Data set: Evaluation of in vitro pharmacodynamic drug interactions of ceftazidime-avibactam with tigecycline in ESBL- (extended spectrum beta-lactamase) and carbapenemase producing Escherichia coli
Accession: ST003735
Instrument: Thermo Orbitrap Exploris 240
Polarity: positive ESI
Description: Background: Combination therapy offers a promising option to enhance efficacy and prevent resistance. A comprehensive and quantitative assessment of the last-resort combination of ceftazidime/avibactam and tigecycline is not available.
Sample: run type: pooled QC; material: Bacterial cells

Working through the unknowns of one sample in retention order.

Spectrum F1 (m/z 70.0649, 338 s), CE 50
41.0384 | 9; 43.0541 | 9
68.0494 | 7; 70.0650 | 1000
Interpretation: Precursor loses HCN to 43.0541. Composition C4H8N+; not identified further. (p = 0.99)

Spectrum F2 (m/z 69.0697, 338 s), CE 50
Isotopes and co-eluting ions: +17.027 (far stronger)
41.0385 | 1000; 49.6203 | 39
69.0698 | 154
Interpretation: Precursor loses C2H4 to 41.0385. Composition C5H9+; not identified further. A better scan would help confirm this. (p = 0.93)

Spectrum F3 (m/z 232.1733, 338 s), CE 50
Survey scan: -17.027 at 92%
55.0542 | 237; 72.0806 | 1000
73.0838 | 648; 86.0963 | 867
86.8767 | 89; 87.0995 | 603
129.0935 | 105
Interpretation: Tentatively ValylIsoleucine, CCC(C)C(NC(=O)C(N)C(C)C)C(=O)O or a related isomer (C11H22N2O3, [M+H]+). Class: Carboxylic acids and derivatives. What was isolated is the M+1 isotope of that ion. (p = 0.51)

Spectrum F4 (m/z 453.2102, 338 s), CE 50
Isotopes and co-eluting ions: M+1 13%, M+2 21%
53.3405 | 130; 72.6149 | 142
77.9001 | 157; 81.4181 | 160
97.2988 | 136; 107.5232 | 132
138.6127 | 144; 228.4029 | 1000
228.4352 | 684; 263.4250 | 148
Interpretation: Composition C19H34KN4O6+; not identified further. Another ion of the same compound would help confirm this. Much of the strong signal is not assigned to this ion.

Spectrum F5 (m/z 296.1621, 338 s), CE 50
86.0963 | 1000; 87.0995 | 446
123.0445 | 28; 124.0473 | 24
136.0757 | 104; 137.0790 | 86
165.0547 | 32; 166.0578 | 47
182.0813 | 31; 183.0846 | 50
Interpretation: Low-mass fragments fit 136.0757 C8H10NO+, 86.0963 C5H12N+. Possible markers: 86.0963 (leucine or isoleucine immonium). No confident formula. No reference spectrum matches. The spectrum may be mixed.

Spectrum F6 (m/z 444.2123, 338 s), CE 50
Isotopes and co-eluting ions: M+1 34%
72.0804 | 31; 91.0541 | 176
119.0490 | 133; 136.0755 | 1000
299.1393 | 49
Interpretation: [M+H]+ of C23H29N3O6; probably Tyr-Tyr-Val, CC(C)C(NC(=O)C(Cc1ccc(O)cc1)NC(=O)C(N)Cc1ccc(O)cc1)C(=O)O or a near isomer. Class: Carboxylic acids and derivatives. (p = 0.72).
Structure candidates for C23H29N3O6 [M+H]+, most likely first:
Tyr-Tyr-Val, CC(C)C(NC(=O)C(Cc1ccc(O)cc1)NC(=O)C(N)Cc1ccc(O)cc1)C(=O)O (72%)
none of these (28%)

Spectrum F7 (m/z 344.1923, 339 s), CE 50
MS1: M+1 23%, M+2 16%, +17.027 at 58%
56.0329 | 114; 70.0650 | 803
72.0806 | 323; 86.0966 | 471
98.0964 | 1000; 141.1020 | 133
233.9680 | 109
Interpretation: Formula candidates: C14H26N5O5+ (84% of fragment height). Top candidate: [M+H]+ of C14H25N5O5. Under C14H26N5O5+: fragments: 98.0964 C6H12N+, 86.0966 C5H12N+, 70.0650 C4H8N+. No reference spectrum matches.

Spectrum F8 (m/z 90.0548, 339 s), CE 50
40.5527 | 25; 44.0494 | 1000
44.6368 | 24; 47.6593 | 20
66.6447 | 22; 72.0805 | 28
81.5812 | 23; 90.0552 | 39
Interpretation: Precursor loses CH2O2 to 44.0494. Composition C3H8NO2+; not identified further. Class: Carboxylic acids and derivatives. Possibly formed in the source. (p = 1.00)

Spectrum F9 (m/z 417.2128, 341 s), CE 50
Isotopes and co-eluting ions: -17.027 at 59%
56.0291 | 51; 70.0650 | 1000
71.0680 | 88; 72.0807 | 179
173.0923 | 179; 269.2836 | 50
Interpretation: Low-mass fragments fit 173.0923 C7H13N2O3+, 72.0807 C4H10N+, 70.0650 C4H8N+. Possible markers: 70.0650 (proline immonium). Formula candidates: C21H29N4O5+ (71% of fragment height). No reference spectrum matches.

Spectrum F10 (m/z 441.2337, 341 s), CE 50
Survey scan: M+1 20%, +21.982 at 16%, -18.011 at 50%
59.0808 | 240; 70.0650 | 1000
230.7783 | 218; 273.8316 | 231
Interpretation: C20H33N4O7+; most likely C20H32N4O7 as [M+H]+. No structure assigned. A better scan would help confirm this. (p = 0.93)

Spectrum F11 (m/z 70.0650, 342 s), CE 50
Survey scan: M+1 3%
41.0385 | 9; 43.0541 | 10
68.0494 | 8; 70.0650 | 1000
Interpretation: Precursor loses HCN to 43.0541. Composition C4H8N+; not identified further. (p = 0.99)

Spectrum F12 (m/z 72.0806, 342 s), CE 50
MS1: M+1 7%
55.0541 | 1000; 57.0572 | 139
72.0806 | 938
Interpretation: Precursor loses NH3 to 55.0541. Composition C4H10N+; not identified further. (p = 1.00)

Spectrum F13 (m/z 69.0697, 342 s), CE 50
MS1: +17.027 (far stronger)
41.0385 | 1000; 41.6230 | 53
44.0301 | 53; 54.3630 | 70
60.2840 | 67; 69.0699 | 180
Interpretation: Precursor loses C2H4 to 41.0385. Ion formula probably C5H9+. Possibly formed in the source. (p = 0.80)

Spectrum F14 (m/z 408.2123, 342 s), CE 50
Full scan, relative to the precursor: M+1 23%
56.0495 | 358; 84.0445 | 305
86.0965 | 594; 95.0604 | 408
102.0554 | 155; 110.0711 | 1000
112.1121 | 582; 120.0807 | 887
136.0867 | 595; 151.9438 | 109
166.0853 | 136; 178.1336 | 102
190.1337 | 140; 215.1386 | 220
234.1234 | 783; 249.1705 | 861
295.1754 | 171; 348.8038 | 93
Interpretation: Fragments: 234.1234 C12H16N3O2+, 136.0867 C7H10N3+, 120.0807 C8H10N+, 110.0711 C5H8N3+. C20H30N3O6+; most likely C20H29N3O6 as [M+H]+. No structure assigned. Class: Polypeptides. (p = 0.99).
Structure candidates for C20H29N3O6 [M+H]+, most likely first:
Glu-Leu-Phe, CC(C)CC(NC(=O)C(N)CCC(=O)O)C(=O)NC(Cc1ccccc1)C(=O)O (16%)
Glu-Ile-Phe, CCC(C)C(NC(=O)C(N)CCC(=O)O)C(=O)NC(Cc1ccccc1)C(=O)O (11%)
none of these (73%)

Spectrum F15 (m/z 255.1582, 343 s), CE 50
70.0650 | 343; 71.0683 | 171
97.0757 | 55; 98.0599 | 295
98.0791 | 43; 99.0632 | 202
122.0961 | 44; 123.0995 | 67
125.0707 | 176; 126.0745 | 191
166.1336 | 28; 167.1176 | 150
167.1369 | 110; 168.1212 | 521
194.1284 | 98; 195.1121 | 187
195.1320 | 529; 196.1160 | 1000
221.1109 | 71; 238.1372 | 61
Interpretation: Low-mass fragments fit 97.0757 C5H9N2+, 70.0650 C4H8N+. Possible markers: 70.0650 (proline immonium). No confident formula. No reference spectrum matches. The spectrum may be mixed.
